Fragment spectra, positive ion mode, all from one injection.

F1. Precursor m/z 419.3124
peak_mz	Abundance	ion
57.0730	4
59.0648	1
71.0872	9
85.1020	6	C6H13+
127.1479	10	C9H19+
149.0224	45	C8H5O3+
167.0348	6	C8H7O4+
275.1631	9	C17H23O3+
293.1733	12	C17H25O4+
314.9805	2
318.1396	1
378.1191	1
378.1301	1
384.3297	3
401.2858	2
401.3375	1
402.3385	3
419.3184	100	C26H43O4+ precursor
Annotation?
Likely Diisononyl phthalate, CC(C)CCCCCCOC(=O)c1ccccc1C(=O)OCCCCCCC(C)C or a close isomer (C26H42O4, [M+H]+). Confidence 0.75. tR 259 s.
Possible structures for C26H42O4 [M+H]+ (probability): Diisononyl phthalate, CC(C)CCCCCCOC(=O)c1ccccc1C(=O)OCCCCCCC(C)C 75% | Bis(3,5,5-trimethylhexyl) phthalate, CC(CCOC(=O)c1ccccc1C(=O)OCCC(C)CC(C)(C)C)CC(C)(C)C 8% | none of these 17%

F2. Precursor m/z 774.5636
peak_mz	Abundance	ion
184.0732	17	C5H15NO4P+
756.5543	28	C42H79NO8P+
774.5662	100	C42H81NO9P+ precursor
Which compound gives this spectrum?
Probably PC 34:2;O, C42H80NO9P, as [M+H]+. Confidence 0.75. tR 265 s.

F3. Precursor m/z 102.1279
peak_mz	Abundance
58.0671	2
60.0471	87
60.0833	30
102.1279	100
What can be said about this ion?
Best ion formula, uncertain: C6H16N+. tR 266 s.

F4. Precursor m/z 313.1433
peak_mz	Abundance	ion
91.0542	77	C7H7+
123.1175	3
149.0236	100	C8H5O3+
170.1263	2
193.0908	5
205.0868	45	C12H13O3+
212.0984	3
239.0698	10	C15H11O3+
263.2307	3
271.9520	2
296.1894	5
296.2293	9
296.3268	3
313.1458	50	C19H21O4+ precursor
What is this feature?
Likely Benzyl butyl phthalate, CCCCOC(=O)c1ccccc1C(=O)OCc1ccccc1 or a close isomer (C19H20O4, [M+H]+). Confidence 0.80. tR 266 s.
Possible structures for C19H20O4 [M+H]+ (probability): Benzyl butyl phthalate, CCCCOC(=O)c1ccccc1C(=O)OCc1ccccc1 44% | none of these 56%

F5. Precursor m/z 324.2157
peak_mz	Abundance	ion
86.0950	7
101.0607	2	C5H9O2+
113.0579	3
139.0177	3
149.0225	43	C8H5O3+
205.0849	10
205.1046	2
223.1080	4
279.1029	5
279.1597	40	C16H23O4+
289.1640	3
289.1955	2
307.2060	2
307.2369	4
324.2155	100	C18H30NO4+ precursor
Identity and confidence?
Ion formula C18H30NO4+; adduct and structure open. A better scan would help confirm this. Confidence 0.95. tR 266 s.

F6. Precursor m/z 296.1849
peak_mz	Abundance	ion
121.0278	3
149.0230	100	C8H5O3+
205.0844	15
279.1584	15	C16H23O4+
Identity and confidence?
Likely Dibutyl phthalate, CCCCOC(=O)c1ccccc1C(=O)OCCCC or a close isomer (C16H22O4, [M+NH4]+). Confidence 0.90. tR 271 s.
Possible structures for C16H22O4 [M+NH4]+ (probability): Dibutyl phthalate, CCCCOC(=O)c1ccccc1C(=O)OCCCC 45% | Diisobutyl phthalate, CC(C)COC(=O)c1ccccc1C(=O)OCC(C)C 3% | none of these 52%

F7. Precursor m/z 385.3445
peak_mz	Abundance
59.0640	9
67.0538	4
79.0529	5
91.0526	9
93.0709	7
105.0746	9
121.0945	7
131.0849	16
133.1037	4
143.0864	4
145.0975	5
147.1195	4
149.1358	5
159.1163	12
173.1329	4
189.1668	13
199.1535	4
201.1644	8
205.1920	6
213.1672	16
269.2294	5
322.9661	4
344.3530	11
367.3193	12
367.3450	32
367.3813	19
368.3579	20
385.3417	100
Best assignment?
Ion formula C27H45O+; adduct and structure open. A better scan would help confirm this. tR 271 s.

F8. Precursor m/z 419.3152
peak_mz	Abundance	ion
57.0722	4
71.0870	13
85.1023	11
127.1473	12	C9H19+
149.0227	56	C8H5O3+
167.0352	3
275.1642	16	C17H23O3+
293.1738	12	C17H25O4+
419.3159	100	C26H43O4+ precursor
Best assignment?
Likely Diisononyl phthalate, CC(C)CCCCCCOC(=O)c1ccccc1C(=O)OCCCCCCC(C)C or a close isomer (C26H42O4, [M+H]+). Likely class: Benzene and substituted derivatives. Confidence 0.76. tR 279 s.
Possible structures for C26H42O4 [M+H]+ (probability): Diisononyl phthalate, CC(C)CCCCCCOC(=O)c1ccccc1C(=O)OCCCCCCC(C)C 76% | Bis(3,5,5-trimethylhexyl) phthalate, CC(CCOC(=O)c1ccccc1C(=O)OCCC(C)CC(C)(C)C)CC(C)(C)C 8% | none of these 16%

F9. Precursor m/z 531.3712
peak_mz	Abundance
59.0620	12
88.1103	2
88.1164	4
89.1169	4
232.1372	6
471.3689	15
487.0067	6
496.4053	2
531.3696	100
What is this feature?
Best ion formula, uncertain: C31H52N2O3P+. This ion alone may not settle the call. tR 279 s.

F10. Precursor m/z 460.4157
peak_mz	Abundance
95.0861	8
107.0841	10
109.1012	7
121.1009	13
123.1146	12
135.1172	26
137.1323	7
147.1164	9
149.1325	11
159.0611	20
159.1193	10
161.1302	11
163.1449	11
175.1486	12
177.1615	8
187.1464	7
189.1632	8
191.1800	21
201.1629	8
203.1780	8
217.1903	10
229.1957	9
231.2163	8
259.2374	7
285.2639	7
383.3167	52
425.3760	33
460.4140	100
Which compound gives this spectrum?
C30H54NO2+; most likely C30H50O2 as [M+NH4]+. No structure assigned. tR 281 s.

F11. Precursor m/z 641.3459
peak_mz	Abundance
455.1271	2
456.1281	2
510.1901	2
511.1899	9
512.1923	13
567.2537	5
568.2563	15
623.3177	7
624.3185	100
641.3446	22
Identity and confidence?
Mass differences fit NH3 to 624.3185. No formula scored well. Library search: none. tR 281 s.

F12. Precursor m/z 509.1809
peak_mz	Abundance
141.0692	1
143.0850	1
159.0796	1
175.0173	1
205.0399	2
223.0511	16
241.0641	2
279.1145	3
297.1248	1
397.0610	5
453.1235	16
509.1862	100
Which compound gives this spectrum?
Likely metal adduct ion. Confidence 0.66. tR 283 s.

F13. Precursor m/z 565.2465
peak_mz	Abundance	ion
205.0407	1
215.1442	2
223.0504	13
241.0615	1
271.2039	4	C19H27O+
279.1158	8
297.1264	1
335.1769	5	C19H28O3P+
397.0626	3
453.1223	16	C21H27O7P2+
509.1844	60	C25H35O7P2+
565.2456	100	C29H43O7P2+ precursor
What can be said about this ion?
Best ion formula, uncertain: C29H43O7P2+. Confidence 0.58. tR 284 s.

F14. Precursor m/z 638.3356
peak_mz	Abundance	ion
223.0524	4
271.2058	3
279.1151	4
335.1781	6
453.1232	7	C21H27O7P2+
509.1863	27	C25H35O7P2+
565.2488	23	C29H43O7P2+
621.3113	100	C33H51O7P2+
638.3386	21	C33H54NO7P2+ precursor
Identity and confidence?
Best ion formula, uncertain: C33H54NO7P2+. Confidence 0.59. tR 289 s.
Possible structures for C33H50O7P2 [M+NH4]+ (probability): CC(C)(C)c1ccc(OP2OCC3(CO2)COP(=O)(Oc2ccc(C(C)(C)C)cc2C(C)(C)C)OC3)c(C(C)(C)C)c1 39% | none of these 61%

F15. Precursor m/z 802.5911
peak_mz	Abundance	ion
184.0727	15	C5H15NO4P+
784.5831	27	C44H83NO8P+
802.5935	100	C44H85NO9P+ precursor
Annotation?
C44H85NO9P+; most likely C44H84NO9P as [M+H]+. No structure assigned. Confidence 0.73. tR 295 s.

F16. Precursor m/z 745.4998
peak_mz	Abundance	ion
125.1069	11
163.1045	3
184.0707	19
219.1726	4
279.1534	2
285.2504	3
309.2356	59
339.2903	100	C21H39O3+
339.3255	2
573.4714	5	C33H65O7+
573.4913	8
604.5299	15
644.2753	7
686.4366	7
687.2467	7
727.4842	4
727.5165	11
What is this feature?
C40H74O10P+; most likely C40H73O10P as [M+H]+. No structure assigned. A better scan would help confirm this. Confidence 0.88. tR 296 s.

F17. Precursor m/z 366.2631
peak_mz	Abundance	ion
88.1126	100	C5H14N+
279.0920	3
284.2956	5
366.2643	28	C21H36NO4+ precursor
What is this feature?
Best ion formula, uncertain: C21H36NO4+. Confidence 0.85. tR 299 s.

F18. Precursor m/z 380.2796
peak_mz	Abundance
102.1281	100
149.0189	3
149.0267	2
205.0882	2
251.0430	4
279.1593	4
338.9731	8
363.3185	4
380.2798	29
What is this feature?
By mass alone: 102.1281 C6H16N+. Formula candidates: C22H38NO4+ (score 0.63, explains 59%). Top candidate: [M+H]+ of C22H37NO4. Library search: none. tR 299 s.

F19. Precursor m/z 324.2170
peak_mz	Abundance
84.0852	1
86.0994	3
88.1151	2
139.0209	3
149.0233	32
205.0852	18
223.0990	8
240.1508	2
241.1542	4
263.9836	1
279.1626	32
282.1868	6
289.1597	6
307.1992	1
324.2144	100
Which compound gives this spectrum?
Best ion formula, uncertain: C18H30NO4+. This spectrum alone may not be enough to confirm it. tR 301 s.

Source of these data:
Organism or sample type: Homo sapiens
Study design: Lipidomics of HuH-7_Lok liver cells with stable overexpression of NAFLD-associated genes (TM6SF2 wild type and E167K variant) or antisense knockdown, grown in delipidated serum medium and loaded with oleic acid. The design compares variant and wild-type overexpression with vector controls, and knockdown with scrambled controls.
Run details: dose: 200 uM; time: 24 hours; strain: HuH-7_Lok; method: positive mode QTOF; material: cells; medium: delipidated serum DMEM; treatment: BSA-oleic acid; genotype: TM6SF2 E167K overexpression
Data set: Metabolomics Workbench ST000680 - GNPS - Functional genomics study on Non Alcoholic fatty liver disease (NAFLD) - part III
